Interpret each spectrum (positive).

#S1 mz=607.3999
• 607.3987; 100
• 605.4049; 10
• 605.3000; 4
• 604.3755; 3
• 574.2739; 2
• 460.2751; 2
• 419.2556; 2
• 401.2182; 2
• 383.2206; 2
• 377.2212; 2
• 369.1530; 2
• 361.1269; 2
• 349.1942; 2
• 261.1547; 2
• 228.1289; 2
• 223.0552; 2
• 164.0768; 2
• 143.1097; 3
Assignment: Ion formula probably C29H60NaO11+. Another ion of the same compound would help confirm this. Retention 4.5 min.

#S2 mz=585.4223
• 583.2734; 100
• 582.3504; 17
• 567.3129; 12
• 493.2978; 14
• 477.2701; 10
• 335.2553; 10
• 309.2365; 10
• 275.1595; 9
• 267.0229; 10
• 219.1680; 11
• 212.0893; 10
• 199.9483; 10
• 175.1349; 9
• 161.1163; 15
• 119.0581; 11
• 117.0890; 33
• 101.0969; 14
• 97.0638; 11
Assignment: Ion formula probably C29H61O11+. A better scan would help confirm this. Some main peaks are unassigned, so the spectrum may be mixed. Retention 4.5 min.

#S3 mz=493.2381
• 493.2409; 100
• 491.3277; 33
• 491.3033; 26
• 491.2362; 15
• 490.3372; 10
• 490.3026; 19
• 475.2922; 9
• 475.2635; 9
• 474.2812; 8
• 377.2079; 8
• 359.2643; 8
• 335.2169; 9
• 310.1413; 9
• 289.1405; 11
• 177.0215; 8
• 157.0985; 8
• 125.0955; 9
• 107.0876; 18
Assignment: Ion formula probably C24H38NaO9+. Another ion of the same compound would help confirm this. Retention 4.6 min.

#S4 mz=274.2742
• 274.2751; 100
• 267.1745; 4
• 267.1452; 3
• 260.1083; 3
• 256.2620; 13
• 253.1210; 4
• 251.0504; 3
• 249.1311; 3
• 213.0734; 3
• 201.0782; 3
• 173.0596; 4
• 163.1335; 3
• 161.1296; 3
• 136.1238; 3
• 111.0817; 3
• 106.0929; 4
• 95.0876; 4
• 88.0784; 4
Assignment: Composition C16H36NO2+; not identified further. Retention 4.6 min.

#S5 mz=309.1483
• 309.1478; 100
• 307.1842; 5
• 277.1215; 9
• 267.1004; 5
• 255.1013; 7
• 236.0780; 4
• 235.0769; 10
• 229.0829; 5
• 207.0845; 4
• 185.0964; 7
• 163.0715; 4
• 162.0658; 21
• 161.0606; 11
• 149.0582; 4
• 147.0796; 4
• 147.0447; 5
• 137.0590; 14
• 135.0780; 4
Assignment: Composition C20H21O3+; not identified further. A better scan would help confirm this. Retention 4.6 min.

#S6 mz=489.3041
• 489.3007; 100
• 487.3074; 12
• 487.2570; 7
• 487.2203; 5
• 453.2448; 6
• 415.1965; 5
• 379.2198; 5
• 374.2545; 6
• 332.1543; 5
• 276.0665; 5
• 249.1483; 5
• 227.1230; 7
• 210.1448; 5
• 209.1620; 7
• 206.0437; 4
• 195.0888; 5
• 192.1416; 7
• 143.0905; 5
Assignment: Ion formula probably C23H46NaO9+. Another ion of the same compound would help confirm this. Retention 4.6 min.

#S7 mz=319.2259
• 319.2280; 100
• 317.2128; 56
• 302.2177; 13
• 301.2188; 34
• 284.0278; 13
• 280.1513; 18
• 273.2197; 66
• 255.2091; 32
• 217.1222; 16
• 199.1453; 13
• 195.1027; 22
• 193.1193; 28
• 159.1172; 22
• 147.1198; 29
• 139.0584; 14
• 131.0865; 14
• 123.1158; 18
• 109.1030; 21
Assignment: Likely formula C20H30O3 ([M+H]+, ion C20H31O3+). Retention 4.6 min.

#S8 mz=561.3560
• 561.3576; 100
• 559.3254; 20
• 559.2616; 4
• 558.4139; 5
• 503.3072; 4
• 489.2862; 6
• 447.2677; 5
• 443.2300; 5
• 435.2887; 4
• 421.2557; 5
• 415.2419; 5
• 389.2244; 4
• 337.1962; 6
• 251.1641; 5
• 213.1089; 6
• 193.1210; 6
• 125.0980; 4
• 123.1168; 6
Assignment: Small ions: 123.1168 C9H15+. Retention 4.6 min.

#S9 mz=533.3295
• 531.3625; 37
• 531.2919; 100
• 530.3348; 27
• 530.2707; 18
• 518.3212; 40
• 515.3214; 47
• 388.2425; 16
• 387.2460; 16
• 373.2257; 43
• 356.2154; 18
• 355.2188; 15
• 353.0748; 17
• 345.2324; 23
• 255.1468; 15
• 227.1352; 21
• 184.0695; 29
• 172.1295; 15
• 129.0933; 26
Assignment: Ion formula probably C27H49O10+. A better scan would help confirm this. Some main peaks are unassigned, so the spectrum may be mixed. Retention 4.7 min.

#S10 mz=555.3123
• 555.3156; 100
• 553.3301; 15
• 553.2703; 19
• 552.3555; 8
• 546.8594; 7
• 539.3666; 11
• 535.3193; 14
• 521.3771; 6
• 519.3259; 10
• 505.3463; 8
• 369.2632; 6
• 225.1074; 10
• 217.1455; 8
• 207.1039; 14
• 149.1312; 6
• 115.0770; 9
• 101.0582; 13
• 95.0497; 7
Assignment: Ion formula probably C27H48NaO10+. Another ion of the same compound would help confirm this. Retention 4.7 min.

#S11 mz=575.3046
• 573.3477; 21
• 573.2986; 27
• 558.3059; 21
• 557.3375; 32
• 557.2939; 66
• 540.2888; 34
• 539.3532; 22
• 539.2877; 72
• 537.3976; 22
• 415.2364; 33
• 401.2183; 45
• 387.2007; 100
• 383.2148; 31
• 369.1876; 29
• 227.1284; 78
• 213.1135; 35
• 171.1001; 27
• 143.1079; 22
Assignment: Ion formula probably C28H47O12+. A better scan would help confirm this. Retention 4.7 min.

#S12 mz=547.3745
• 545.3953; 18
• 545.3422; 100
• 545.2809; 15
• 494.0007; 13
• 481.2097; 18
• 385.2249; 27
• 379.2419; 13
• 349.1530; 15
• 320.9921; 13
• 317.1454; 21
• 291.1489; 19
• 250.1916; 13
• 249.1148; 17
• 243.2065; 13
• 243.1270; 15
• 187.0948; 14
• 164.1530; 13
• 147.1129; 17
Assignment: Small ions: 147.1129 C6H15N2O2+. Retention 4.7 min.

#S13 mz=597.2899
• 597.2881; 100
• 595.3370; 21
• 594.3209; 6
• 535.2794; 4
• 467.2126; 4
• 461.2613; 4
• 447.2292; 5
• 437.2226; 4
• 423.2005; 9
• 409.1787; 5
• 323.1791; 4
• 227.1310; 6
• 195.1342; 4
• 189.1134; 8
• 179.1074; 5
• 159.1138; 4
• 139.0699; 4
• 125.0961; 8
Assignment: Ion formula probably C28H46NaO12+. A better scan would help confirm this. Retention 4.7 min.

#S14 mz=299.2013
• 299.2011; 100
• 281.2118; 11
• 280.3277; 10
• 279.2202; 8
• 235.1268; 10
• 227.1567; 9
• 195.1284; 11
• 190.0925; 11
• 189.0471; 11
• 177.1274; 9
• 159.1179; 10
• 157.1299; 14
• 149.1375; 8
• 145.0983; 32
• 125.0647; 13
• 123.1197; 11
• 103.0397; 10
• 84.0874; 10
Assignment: Ion formula probably C20H27O2+. A better scan would help confirm this. Retention 4.8 min.

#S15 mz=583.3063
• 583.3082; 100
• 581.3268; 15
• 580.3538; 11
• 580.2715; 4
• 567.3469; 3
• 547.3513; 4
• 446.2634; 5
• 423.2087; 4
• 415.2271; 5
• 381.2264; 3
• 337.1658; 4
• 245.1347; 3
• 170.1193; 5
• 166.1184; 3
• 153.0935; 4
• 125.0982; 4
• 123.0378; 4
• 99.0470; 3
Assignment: Ion formula probably C28H48NaO11+. Another ion of the same compound would help confirm this. Retention 4.8 min.
